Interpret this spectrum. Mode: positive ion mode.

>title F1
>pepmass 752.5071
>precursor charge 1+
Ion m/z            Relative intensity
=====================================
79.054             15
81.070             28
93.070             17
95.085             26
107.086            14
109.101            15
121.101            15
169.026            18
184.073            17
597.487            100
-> By mass alone: 121.101 C9H13+, 109.101 C8H13+, 107.086 C8H11+, 95.085 C7H11+, 93.070 C7H9+, 81.070 C6H9+, 79.054 C6H7+. Tentative formulas, best first: C38H75NO11P+ (score 0.26, explains 100%). Observed at 7.2 min.

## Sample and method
Organism or sample type: Cucumis melo and Bacillus subtilis
MS platform: Q Exactive
Preparation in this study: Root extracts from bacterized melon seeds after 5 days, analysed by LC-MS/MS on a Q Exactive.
Genotype: fen knockout
Strain: FZB42
Setting: root position: extremo
Material: seed root
Time: 5 days
Data set: Bacterized roots 3
